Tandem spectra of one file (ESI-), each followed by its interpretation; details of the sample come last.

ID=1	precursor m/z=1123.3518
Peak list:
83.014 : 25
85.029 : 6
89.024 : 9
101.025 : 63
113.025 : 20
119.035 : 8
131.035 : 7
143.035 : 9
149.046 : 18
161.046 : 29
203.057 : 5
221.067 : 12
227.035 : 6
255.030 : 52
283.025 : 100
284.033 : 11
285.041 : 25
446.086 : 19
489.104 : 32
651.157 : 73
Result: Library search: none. No confident formula. Small ions: 131.035 C5H7O4-, 113.025 C5H5O3-, 101.025 C4H5O3-, 89.024 C3H5O3-, 83.014 C4H3O2-. Commonly read as 113.025 (hexuronic acid or hexose fragment), though other structures fit. CE 27.5.

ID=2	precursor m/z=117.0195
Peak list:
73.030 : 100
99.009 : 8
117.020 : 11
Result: Main product ions: 99.009 C4H3O3-, 73.030 C3H5O2-. [M-H]- of C4H6O4, probably Succinic acid, O=C(O)CCC(=O)O. CE 27.5.
Ranked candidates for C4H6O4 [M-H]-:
- Succinic acid, O=C(O)CCC(=O)O, p=73%
- none of these, p=27%

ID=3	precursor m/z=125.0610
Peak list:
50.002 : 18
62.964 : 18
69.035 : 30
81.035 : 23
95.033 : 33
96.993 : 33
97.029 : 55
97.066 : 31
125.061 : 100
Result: Peaks explained: 97.066 C6H9O-, 97.029 C5H5O2-. Best ion formula, uncertain: C7H9O2-. CE 27.5.

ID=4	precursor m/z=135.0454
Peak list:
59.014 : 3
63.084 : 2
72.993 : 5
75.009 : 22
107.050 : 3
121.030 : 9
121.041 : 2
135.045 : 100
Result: Main product ions: 121.030 C7H5O2-, 107.050 C7H7O-, 59.014 C2H3O2-. C8H7O2-; most likely C8H8O2 as [M-H]-. No structure assigned. CE 27.5.

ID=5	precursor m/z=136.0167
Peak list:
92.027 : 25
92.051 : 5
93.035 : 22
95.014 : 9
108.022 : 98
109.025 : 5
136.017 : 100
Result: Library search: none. Candidate ion formulas, none certain: C3H7NO3P- (score 0.66, explains 58%). If right, neutral C3H8NO3P, [M-H]-. Losses from the precursor: CO to 108.022, CO2 to 92.027. CE 27.5.

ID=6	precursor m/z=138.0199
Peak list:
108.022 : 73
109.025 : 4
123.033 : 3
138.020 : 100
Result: C6H4NO3-; most likely C6H5NO3 as [M-H]-. No structure assigned. CE 27.5.

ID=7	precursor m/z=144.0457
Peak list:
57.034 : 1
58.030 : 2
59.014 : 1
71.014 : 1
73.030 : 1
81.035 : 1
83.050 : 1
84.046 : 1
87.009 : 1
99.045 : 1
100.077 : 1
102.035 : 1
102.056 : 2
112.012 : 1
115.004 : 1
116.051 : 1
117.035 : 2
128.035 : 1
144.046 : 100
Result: Peaks explained: 117.035 C8H5O-, 102.035 C7H4N-. C9H6NO-; most likely C9H7NO as [M-H]-. No structure assigned. CE 27.5.

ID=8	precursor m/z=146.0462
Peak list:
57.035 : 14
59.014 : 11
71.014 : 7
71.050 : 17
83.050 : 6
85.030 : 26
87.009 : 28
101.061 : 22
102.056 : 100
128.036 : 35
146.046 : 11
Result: Fragments: 128.036 C5H6NO3-, 102.056 C4H8NO2-. [M-H]- of C5H9NO4, probably glutamic acid, NC(CCC(=O)O)C(=O)O. Class: Carboxylic acids and derivatives. CE 27.5.
Ranked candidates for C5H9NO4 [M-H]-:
- glutamic acid, NC(CCC(=O)O)C(=O)O, p=84%
- none of these, p=16%

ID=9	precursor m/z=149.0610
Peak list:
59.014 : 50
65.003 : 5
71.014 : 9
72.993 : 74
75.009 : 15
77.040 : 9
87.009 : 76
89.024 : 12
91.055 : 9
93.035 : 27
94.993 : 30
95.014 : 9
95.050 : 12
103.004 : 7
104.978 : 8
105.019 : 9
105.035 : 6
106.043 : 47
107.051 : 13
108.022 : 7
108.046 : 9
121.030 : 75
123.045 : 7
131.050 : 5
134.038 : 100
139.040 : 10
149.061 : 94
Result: Fragments: 121.030 C7H5O2-, 93.035 C6H5O-, 59.014 C2H3O2-. C9H9O2-; most likely C9H10O2 as [M-H]-. No structure assigned. CE 27.5.

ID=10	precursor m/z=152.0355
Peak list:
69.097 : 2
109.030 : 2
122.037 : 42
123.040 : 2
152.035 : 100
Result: Composition C7H6NO3-; not identified further. CE 27.5.

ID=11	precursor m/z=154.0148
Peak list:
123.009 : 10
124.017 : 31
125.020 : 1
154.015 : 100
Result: Tentatively 4-Nitrocatechol, O=[N+]([O-])c1ccc(O)c(O)c1 (C6H5NO4, [M-H]-). CE 27.5.

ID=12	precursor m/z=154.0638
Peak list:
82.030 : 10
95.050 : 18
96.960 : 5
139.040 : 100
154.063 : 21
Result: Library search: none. Candidate ion formulas, none certain: C4H13NO3P- (score 0.80, explains 70%). Small ions: 82.030 C4H4NO-. CE 27.5.

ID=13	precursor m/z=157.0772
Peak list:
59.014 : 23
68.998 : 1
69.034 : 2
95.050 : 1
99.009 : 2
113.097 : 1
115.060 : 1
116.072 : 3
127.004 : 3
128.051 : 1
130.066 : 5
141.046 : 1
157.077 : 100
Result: Assigned ions: 141.046 C9H5N2-, 130.066 C9H8N-, 128.051 C9H6N-. C10H9N2-; most likely C10H10N2 as [M-H]-. No structure assigned. CE 27.5.

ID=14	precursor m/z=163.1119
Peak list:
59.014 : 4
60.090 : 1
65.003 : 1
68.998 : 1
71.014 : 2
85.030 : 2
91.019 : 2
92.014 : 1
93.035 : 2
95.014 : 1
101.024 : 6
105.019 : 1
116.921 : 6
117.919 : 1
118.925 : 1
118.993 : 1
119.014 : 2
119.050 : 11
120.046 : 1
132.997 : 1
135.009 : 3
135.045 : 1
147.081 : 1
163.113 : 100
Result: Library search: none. No confident formula. Small ions: 93.035 C6H5O-. Commonly read as 93.035 (phenolate), though other structures fit. CE 27.5.

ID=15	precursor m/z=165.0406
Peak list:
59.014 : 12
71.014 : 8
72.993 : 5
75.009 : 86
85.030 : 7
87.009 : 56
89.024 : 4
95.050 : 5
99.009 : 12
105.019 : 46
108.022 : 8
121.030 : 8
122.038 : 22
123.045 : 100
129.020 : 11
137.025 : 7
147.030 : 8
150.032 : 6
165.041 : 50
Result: Composition C5H9O6-; not identified further. CE 27.5.

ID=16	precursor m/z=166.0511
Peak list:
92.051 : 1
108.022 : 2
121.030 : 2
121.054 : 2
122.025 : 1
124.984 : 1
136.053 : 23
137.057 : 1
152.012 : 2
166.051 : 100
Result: Main product ions: 122.025 C6H4NO2-, 121.030 C7H5O2-, 92.051 C6H6N-. Composition C8H8NO3-; not identified further. CE 27.5.

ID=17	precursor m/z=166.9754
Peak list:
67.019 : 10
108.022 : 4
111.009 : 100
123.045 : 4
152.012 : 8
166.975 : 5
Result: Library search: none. No confident formula. CE 27.5.

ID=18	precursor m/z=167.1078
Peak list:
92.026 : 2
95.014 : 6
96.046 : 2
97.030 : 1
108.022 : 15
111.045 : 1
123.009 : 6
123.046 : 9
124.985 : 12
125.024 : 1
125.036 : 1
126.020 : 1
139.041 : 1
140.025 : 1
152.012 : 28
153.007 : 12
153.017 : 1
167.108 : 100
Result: Peaks explained: 123.046 C7H7O2-, 111.045 C6H7O2-, 97.030 C5H5O2-, 95.014 C5H3O2-. C10H15O2-; most likely C10H16O2 as [M-H]-. No structure assigned. CE 27.5.

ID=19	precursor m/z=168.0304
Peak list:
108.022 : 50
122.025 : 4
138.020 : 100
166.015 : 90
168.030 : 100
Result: Fragments: 138.020 C6H4NO3-, 122.025 C6H4NO2-. Tentatively 2-(hydroxymethyl)-4-nitrophenol, O=[N+]([O-])c1ccc(O)c(CO)c1 (C7H7NO4, [M-H]-). CE 27.5.
Ranked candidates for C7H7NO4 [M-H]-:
- 2-(hydroxymethyl)-4-nitrophenol, O=[N+]([O-])c1ccc(O)c(CO)c1, p=54%
- none of these, p=46%

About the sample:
Source given for the study: Aconitum carmichaelii
Mass spectrometer: Q Exactive
Dataset: Reference metabolome of Aconitum carmichaelii, several tissues, redundant spectra removed
